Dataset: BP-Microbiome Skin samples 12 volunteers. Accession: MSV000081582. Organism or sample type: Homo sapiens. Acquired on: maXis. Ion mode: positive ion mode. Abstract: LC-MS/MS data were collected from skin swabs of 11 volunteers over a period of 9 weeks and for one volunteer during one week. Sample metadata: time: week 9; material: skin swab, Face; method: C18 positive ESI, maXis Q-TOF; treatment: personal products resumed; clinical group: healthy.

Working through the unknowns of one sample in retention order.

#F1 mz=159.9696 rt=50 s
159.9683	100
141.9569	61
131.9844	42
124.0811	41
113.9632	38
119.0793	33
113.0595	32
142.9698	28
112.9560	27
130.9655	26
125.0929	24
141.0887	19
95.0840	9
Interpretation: Tentative composition C4H2NO4S+. A better scan would help confirm this. Some main peaks are unassigned, so the spectrum may be mixed.

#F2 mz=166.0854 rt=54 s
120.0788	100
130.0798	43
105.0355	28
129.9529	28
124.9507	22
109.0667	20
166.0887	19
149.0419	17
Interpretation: Composition C9H12NO2+; not identified further. A better scan would help confirm this. Some main peaks are unassigned, so the spectrum may be mixed.

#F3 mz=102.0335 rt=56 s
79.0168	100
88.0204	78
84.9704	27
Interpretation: Tentative composition C7H4N+. May be an in-source fragment. Some main peaks are unassigned, so the spectrum may be mixed.

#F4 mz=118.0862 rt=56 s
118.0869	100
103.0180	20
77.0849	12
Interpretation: Tentative composition C5H12NO2+. A better scan would help confirm this.

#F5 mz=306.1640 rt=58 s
306.1653	100	C12H24N3O6+ (precursor)
175.0696	78	C6H11N2O4+
288.1559	73	C12H22N3O5+ (loss of H2O)
219.1295	67
132.1016	63	C6H14NO2+
113.0591	41	C6H9O2+
176.0800	38
220.1355	34
157.0609	32	C6H9N2O3+
289.1596	31
173.1249	30
242.1440	27
269.0928	27
86.0938	25
147.0764	25	C5H11N2O3+
286.1388	25
250.0712	24
199.9767	22
249.1447	14	C10H21N2O5+ (loss of C2H3NO)
202.7638	12
183.1101	9
129.1721	8
Interpretation: C12H24N3O6+; most likely C12H23N3O6 as [M+H]+. No structure assigned. Class: Polypeptides.
Chance of each structure for C12H23N3O6 [M+H]+: Ser-Ser-Leu, CC(C)CC(NC(=O)C(CO)NC(=O)C(N)CO)C(=O)O: 0.30 | Ser-Ser-Ile, CCC(C)C(NC(=O)C(CO)NC(=O)C(N)CO)C(=O)O: 0.11 | other: 0.59

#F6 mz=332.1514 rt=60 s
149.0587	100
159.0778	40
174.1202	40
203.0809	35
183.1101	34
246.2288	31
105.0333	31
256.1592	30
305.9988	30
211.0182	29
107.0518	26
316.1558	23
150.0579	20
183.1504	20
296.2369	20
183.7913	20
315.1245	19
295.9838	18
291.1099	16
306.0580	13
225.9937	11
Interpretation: Tentative composition C18H22NO5+. A better scan would help confirm this. Some main peaks are unassigned, so the spectrum may be mixed.

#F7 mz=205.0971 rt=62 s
188.0699	100	C11H10NO2+ (loss of NH3)
205.0977	51	C11H13N2O2+ (precursor)
146.0598	47	C9H8NO+ (loss of C2H5NO)
189.0753	24
118.0654	10	C8H8N+ (*c1c[nH]c2ccccc12)
142.0631	9
130.0683	6
117.9668	6
144.0814	6	C10H10N+ (loss of CH3NO2)
147.0655	6
115.0572	6
143.0766	6
132.0815	5	C9H10N+ (*Cc1c[nH]c2ccccc12)
145.0838	5
170.0625	5
145.9323	5
169.1021	5
190.0031	5
195.0457	5
160.1125	5
161.1303	5
144.9182	5
Interpretation: Likely Tryptophan, NC(Cc1c[nH]c2ccccc12)C(=O)O (C11H12N2O2, [M+H]+). Class: Indoles and derivatives. A better scan would help confirm this.
Chance of each structure for C11H12N2O2 [M+H]+: Tryptophan, NC(Cc1c[nH]c2ccccc12)C(=O)O: 0.87 | other: 0.13

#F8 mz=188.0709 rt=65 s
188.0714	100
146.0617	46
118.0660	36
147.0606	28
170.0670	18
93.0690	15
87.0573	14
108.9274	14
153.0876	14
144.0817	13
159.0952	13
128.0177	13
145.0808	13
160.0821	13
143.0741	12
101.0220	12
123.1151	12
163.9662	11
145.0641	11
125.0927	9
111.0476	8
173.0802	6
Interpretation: Composition C11H10NO2+; not identified further. Some main peaks are unassigned, so the spectrum may be mixed.

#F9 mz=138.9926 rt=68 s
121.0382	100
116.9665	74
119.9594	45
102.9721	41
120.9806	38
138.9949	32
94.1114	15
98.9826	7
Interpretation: Likely inorganic or metal-containing ion.

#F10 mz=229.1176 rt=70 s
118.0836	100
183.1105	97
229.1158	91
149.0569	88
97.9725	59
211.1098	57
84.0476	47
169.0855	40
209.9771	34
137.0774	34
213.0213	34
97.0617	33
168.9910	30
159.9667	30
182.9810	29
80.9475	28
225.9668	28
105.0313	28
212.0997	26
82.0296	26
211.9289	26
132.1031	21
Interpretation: Tentative composition C10H17N2O4+. A better scan would help confirm this.

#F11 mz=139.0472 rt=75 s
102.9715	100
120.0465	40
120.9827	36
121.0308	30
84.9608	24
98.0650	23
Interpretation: Likely inorganic or metal-containing ion. A better scan would help confirm this.

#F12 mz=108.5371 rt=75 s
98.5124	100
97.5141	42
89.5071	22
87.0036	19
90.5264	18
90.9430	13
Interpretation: Likely inorganic or metal-containing ion. A better scan would help confirm this.

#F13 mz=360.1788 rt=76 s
163.0757	100	C10H11O2+
331.2173	51
164.0784	34
343.1505	27	C20H23O5+ (loss of NH3)
100.0395	23	C4H6NO2+
184.0878	22
106.0299	15	C6H4NO+
273.1350	10
245.0822	9	C14H13O4+
300.9359	7
Interpretation: Tentative composition C20H26NO5+. A better scan would help confirm this.

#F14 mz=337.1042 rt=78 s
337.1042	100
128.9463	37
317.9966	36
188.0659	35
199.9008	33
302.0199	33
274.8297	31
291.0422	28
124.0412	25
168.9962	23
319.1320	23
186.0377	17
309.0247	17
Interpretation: Tentative composition C18H18NaO5+. Another ion of the same compound would help confirm this. Some main peaks are unassigned, so the spectrum may be mixed.

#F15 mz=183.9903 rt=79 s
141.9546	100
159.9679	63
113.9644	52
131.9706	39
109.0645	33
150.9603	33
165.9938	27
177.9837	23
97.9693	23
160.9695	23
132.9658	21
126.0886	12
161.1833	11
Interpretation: Likely inorganic or metal-containing ion.

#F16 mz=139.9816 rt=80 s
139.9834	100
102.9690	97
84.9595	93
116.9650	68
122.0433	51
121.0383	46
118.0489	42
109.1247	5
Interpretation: Likely inorganic or metal-containing ion.

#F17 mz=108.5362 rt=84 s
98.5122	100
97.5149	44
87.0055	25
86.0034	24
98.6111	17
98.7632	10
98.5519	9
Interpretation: Likely inorganic or metal-containing ion. A better scan would help confirm this.

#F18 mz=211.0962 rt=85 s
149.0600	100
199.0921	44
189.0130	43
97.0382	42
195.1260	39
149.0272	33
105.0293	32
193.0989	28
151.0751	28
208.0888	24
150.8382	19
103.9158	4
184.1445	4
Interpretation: Tentative composition C11H15O4+. Some main peaks are unassigned, so the spectrum may be mixed.

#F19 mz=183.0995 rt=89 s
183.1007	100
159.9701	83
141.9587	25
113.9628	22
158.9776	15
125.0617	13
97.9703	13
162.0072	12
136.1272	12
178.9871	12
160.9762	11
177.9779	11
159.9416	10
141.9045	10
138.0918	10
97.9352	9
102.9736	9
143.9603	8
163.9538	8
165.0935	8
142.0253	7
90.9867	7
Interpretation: Likely inorganic or metal-containing ion. A better scan would help confirm this.

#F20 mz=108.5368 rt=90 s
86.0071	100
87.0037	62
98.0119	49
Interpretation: Likely inorganic or metal-containing ion. A better scan would help confirm this.

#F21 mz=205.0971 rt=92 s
188.0710	100	C11H10NO2+ (loss of NH3)
146.0597	36	C9H8NO+ (loss of C2H5NO)
205.0984	25	C11H13N2O2+ (precursor)
189.0724	11
144.0846	11
91.0550	7	C7H7+
147.0648	6
159.0941	6
109.1352	6
119.0815	6
133.0875	5
160.0816	5
92.8736	5
118.0673	5
145.9108	5
141.9780	5
170.0964	5
158.1141	4
148.0122	4
158.0891	4
190.0833	4
170.0601	4
Interpretation: Likely Tryptophan, NC(Cc1c[nH]c2ccccc12)C(=O)O (C11H12N2O2, [M+H]+). A better scan would help confirm this.
Chance of each structure for C11H12N2O2 [M+H]+: Tryptophan, NC(Cc1c[nH]c2ccccc12)C(=O)O: 0.72 | other: 0.28

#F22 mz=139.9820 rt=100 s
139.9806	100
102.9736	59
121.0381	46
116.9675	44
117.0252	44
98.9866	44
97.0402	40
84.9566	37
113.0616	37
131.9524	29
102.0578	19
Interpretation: Likely inorganic or metal-containing ion. A better scan would help confirm this.
